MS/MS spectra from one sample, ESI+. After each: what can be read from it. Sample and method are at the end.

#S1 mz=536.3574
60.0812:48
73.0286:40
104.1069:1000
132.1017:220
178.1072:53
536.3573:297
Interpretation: [M+H]+ of C30H49NO7; a weak lead is LDGCC 20:5, CCC=CCC=CCC=CCC=CCC=CCCCC(=O)OCC(O)COC(OCC[N+](C)(C)C)C(=O)[O-] or something close to it. A better scan would help confirm this. RT = 358 s.
Assigned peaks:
  536.3573 precursor
  178.1072 C7H16NO4+
  132.1017 C6H14NO2+
  104.1069 C5H14NO+
  73.0286 C3H5O2+
  60.0812 C3H10N+
Ranked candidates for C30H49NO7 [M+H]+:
  0.66 LDGCC 20:5, CCC=CCC=CCC=CCC=CCC=CCCCC(=O)OCC(O)COC(OCC[N+](C)(C)C)C(=O)[O-]
  0.34 none of these

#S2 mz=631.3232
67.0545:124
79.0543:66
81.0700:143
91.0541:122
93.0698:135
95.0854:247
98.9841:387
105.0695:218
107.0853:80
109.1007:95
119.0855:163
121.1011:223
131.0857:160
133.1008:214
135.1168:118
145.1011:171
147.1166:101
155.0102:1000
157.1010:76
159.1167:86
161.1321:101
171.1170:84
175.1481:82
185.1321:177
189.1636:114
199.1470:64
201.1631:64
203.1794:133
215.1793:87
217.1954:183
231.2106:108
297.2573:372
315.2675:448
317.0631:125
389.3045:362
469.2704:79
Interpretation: Tentatively the lipid LPI 22:4 (C31H53O12P, [M+H-H2O]+). RT = 372 s.
Assigned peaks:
  469.2704 C25H42O6P+
  389.3045 C25H41O3+
  317.0631 C9H18O10P+
  315.2675 C22H35O+
  297.2573 C22H33+
  231.2106 C17H27+
  217.1954 C16H25+
  215.1793 C16H23+
  203.1794 C15H23+
  201.1631 C15H21+
  199.1470 C15H19+
  189.1636 C14H21+
  185.1321 C14H17+
  175.1481 C13H19+
  171.1170 C13H15+
  161.1321 C12H17+
  159.1167 C12H15+
  157.1010 C12H13+
  155.0102 C3H8O5P+
  147.1166 C11H15+
  145.1011 C11H13+
  135.1168 C10H15+
  133.1008 C10H13+
  131.0857 C10H11+
  121.1011 C9H13+
  119.0855 C9H11+
  109.1007 C8H13+
  107.0853 C8H11+
  105.0695 C8H9+
  98.9841 H4O4P+
  95.0854 C7H11+
  93.0698 C7H9+
  91.0541 C7H7+
  81.0700 C6H9+
  79.0543 C6H7+
  67.0545 C5H7+

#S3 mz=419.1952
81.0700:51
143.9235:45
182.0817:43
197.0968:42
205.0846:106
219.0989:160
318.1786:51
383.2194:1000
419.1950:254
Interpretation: Neutral losses: HCl to 383.2194. Fragments with one fitting formula: 81.0700 C6H9+. RT = 374 s

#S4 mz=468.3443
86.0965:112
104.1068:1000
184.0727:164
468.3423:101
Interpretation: Likely the lipid LPC O-15:0 (C23H50NO6P, [M+H]+). RT = 369 s.
Assigned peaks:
  468.3423 precursor
  184.0727 C5H15NO4P+
  104.1068 C5H14NO+
  86.0965 C5H12N+

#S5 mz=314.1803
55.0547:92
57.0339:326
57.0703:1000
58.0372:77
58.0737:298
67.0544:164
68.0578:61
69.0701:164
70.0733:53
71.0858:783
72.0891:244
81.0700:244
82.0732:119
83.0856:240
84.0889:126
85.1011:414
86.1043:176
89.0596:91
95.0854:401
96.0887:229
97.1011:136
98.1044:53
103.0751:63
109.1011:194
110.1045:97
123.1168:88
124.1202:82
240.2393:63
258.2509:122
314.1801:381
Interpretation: Fragments with one fitting formula: 123.1168 C9H15+, 109.1011 C8H13+, 103.0751 C5H11O2+, 97.1011 C7H13+, 95.0854 C7H11+, 89.0596 C4H9O2+, 85.1011 C6H13+, 83.0856 C6H11+, 81.0700 C6H9+, 71.0858 C5H11+, 69.0701 C5H9+, 67.0544 C5H7+, 57.0703 C4H9+, 57.0339 C3H5O+, 55.0547 C4H7+. Tentative formulas, best first: C12H28NO8+ (67% of fragment height). RT = 369 s

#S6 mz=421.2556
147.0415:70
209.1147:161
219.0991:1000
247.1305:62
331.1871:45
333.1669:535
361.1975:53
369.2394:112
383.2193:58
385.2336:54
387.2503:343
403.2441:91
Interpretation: Tentatively the lipid FA 21:3;O4 methyl ester (C22H38O6, [M+Na]+). RT = 360 s.
Assigned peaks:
  403.2441 C22H36NaO5+ (H2O lost)
  361.1975 C19H30NaO5+ (C3H8O lost)
  333.1669 C17H26NaO5+ (C5H12O lost)
  331.1871 C18H28NaO4+ (C4H10O2 lost)
  247.1305 C13H20NaO3+
  219.0991 C11H16NaO3+
  209.1147 C10H18NaO3+
  147.0415 C7H8NaO2+

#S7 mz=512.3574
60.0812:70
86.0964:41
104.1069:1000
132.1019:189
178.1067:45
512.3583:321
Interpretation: Likely LDGCC 18:3, CCC=CCC=CCC=CCCCCCCCC(=O)OCC(O)COC(OCC[N+](C)(C)C)C(=O)[O-] or a close isomer (C28H49NO7, [M+H]+). A better scan would help confirm this. RT = 359 s.
Assigned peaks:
  512.3583 precursor
  178.1067 C7H16NO4+
  132.1019 C6H14NO2+
  104.1069 C5H14NO+
  86.0964 C5H12N+
  60.0812 C3H10N+
Ranked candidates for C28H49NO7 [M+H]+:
  0.33 LDGCC 18:3, CCC=CCC=CCC=CCCCCCCCC(=O)OCC(O)COC(OCC[N+](C)(C)C)C(=O)[O-]
  0.67 none of these

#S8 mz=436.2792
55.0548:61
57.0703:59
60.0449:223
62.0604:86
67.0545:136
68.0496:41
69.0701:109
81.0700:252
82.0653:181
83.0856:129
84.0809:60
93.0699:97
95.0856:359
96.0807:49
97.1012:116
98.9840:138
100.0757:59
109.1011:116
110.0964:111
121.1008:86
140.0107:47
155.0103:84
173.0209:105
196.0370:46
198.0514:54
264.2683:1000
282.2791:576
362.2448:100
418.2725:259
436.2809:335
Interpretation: Fragments with one fitting formula: 121.1008 C9H13+, 110.0964 C7H12N+, 109.1011 C8H13+, 100.0757 C5H10NO+, 97.1012 C7H13+, 95.0856 C7H11+, 93.0699 C7H9+, 84.0809 C5H10N+, 83.0856 C6H11+, 82.0653 C5H8N+, 81.0700 C6H9+, 69.0701 C5H9+, 67.0545 C5H7+, 62.0604 C2H8NO+, 60.0449 C2H6NO+, 57.0703 C4H9+, 55.0548 C4H7+. Tentative formulas, best first: C23H38N3O5+ (82% of fragment height). RT = 364 s

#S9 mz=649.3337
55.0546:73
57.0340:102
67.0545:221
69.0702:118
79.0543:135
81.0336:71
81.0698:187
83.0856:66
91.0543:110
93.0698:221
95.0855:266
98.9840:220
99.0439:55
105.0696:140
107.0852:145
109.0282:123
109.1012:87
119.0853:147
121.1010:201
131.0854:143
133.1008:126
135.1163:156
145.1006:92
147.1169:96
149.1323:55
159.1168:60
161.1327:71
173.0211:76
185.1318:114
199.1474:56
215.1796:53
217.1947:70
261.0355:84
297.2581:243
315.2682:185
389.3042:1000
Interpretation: Likely the lipid LPI 22:4 (C31H53O12P, [M+H]+). RT = 373 s.
Assigned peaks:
  389.3042 C25H41O3+
  315.2682 C22H35O+
  297.2581 C22H33+
  217.1947 C16H25+
  215.1796 C16H23+
  199.1474 C15H19+
  185.1318 C14H17+
  173.0211 C3H10O6P+
  161.1327 C12H17+
  159.1168 C12H15+
  149.1323 C11H17+
  147.1169 C11H15+
  145.1006 C11H13+
  135.1163 C10H15+
  133.1008 C10H13+
  131.0854 C10H11+
  121.1010 C9H13+
  119.0853 C9H11+
  109.1012 C8H13+
  109.0282 C6H5O2+
  107.0852 C8H11+
  105.0696 C8H9+
  99.0439 C5H7O2+
  98.9840 H4O4P+
  95.0855 C7H11+
  93.0698 C7H9+
  91.0543 C7H7+
  83.0856 C6H11+
  81.0698 C6H9+
  81.0336 C5H5O+
  79.0543 C6H7+
  69.0702 C5H9+
  67.0545 C5H7+
  57.0340 C3H5O+
  55.0546 C4H7+

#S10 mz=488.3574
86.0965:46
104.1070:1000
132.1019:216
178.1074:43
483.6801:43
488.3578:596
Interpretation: Likely CCCCCCC=CCCCCCCCC(=O)OCC(O)COC(OCC[N+](C)(C)C)C(=O)[O-] or a close isomer (C26H49NO7, [M+H]+). RT = 363 s.
Assigned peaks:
  488.3578 precursor
  178.1074 C7H16NO4+
  132.1019 C6H14NO2+
  104.1070 C5H14NO+
  86.0965 C5H12N+
Ranked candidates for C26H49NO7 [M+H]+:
  0.76 CCCCCCC=CCCCCCCCC(=O)OCC(O)COC(OCC[N+](C)(C)C)C(=O)[O-]
  0.24 none of these

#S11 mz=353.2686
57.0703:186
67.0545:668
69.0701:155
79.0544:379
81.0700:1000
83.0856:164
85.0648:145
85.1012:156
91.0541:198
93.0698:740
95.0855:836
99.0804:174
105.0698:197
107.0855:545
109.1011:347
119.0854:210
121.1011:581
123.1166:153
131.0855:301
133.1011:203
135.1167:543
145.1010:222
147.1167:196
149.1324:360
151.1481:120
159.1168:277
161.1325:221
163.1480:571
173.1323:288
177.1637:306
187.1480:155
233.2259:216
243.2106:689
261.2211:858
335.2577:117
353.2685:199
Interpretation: Tentatively the lipid MG 18:3 (C21H36O4, [M+H]+). RT = 364 s.
Assigned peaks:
  353.2685 precursor
  335.2577 C21H35O3+ (H2O lost)
  261.2211 C18H29O+ (C3H8O3 lost)
  243.2106 C18H27+
  233.2259 C17H29+
  187.1480 C14H19+
  177.1637 C13H21+
  173.1323 C13H17+
  163.1480 C12H19+
  161.1325 C12H17+
  159.1168 C12H15+
  151.1481 C11H19+
  149.1324 C11H17+
  147.1167 C11H15+
  145.1010 C11H13+
  135.1167 C10H15+
  133.1011 C10H13+
  131.0855 C10H11+
  123.1166 C9H15+
  121.1011 C9H13+
  119.0854 C9H11+
  109.1011 C8H13+
  107.0855 C8H11+
  105.0698 C8H9+
  99.0804 C6H11O+
  95.0855 C7H11+
  93.0698 C7H9+
  91.0541 C7H7+
  85.1012 C6H13+
  85.0648 C5H9O+
  83.0856 C6H11+
  81.0700 C6H9+
  79.0544 C6H7+
  69.0701 C5H9+
  67.0545 C5H7+
  57.0703 C4H9+

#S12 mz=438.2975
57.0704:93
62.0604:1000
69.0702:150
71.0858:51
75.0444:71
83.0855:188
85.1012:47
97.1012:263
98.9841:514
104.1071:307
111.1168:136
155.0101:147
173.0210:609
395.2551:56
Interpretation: C21H45NO6P+; most likely C21H44NO6P as [M+H]+. No structure assigned. RT = 361 s.
Assigned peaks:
  395.2551 C19H40O6P+ (C2H5N lost)
  173.0210 C3H10O6P+
  155.0101 C3H8O5P+
  111.1168 C8H15+
  104.1071 C5H14NO+
  98.9841 H4O4P+
  97.1012 C7H13+
  85.1012 C6H13+
  83.0855 C6H11+
  75.0444 C3H7O2+
  71.0858 C5H11+
  69.0702 C5H9+
  62.0604 C2H8NO+
  57.0704 C4H9+

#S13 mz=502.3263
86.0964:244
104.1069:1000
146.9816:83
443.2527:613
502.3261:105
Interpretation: C24H50NNaO6P+; most likely C24H50NO6P as [M+Na]+. No structure assigned. Likely class: Glycerophospholipids. RT = 358 s.
Assigned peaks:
  502.3261 precursor
  443.2527 C21H41NaO6P+ (C3H9N lost)
  146.9816 C2H5NaO4P+
  104.1069 C5H14NO+
  86.0964 C5H12N+

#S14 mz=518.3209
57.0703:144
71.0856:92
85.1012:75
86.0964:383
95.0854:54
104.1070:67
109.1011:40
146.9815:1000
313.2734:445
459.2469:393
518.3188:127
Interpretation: Likely the lipid LPC 16:0 (C24H50NO7P, [M+Na]+). RT = 372 s.
Assigned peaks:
  518.3188 precursor
  459.2469 C21H41NaO7P+ (C3H9N lost)
  313.2734 C19H37O3+
  146.9815 C2H5NaO4P+
  109.1011 C8H13+
  104.1070 C5H14NO+
  95.0854 C7H11+
  86.0964 C5H12N+
  85.1012 C6H13+
  71.0856 C5H11+
  57.0703 C4H9+

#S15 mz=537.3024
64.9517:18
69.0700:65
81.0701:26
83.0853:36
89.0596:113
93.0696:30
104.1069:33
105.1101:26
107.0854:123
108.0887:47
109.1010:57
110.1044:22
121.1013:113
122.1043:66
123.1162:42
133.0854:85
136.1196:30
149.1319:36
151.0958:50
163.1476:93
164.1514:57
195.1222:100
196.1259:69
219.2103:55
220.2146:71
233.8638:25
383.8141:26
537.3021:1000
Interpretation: Fragments with one fitting formula: 163.1476 C12H19+, 149.1319 C11H17+, 123.1162 C9H15+, 121.1013 C9H13+, 109.1010 C8H13+, 107.0854 C8H11+, 104.1069 C5H14NO+, 93.0696 C7H9+, 89.0596 C4H9O2+, 83.0853 C6H11+, 81.0701 C6H9+, 69.0700 C5H9+. Possible markers: 104.1069 (choline), 89.0596 (polyethylene glycol unit). RT = 371 s

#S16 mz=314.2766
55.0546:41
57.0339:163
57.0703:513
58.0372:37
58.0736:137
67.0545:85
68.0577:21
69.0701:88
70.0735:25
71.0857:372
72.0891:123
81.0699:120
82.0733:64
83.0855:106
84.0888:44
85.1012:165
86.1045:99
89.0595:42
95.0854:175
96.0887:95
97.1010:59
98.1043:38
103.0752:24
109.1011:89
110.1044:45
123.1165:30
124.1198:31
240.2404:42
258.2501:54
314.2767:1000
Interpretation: C19H37O3+; most likely C19H36O3 as [M+H]+. No structure assigned. The selected precursor is its M+1 isotope peak. RT = 369 s

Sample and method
Source given for the study: environmental samples
MS platform: Q Exactive
Preparation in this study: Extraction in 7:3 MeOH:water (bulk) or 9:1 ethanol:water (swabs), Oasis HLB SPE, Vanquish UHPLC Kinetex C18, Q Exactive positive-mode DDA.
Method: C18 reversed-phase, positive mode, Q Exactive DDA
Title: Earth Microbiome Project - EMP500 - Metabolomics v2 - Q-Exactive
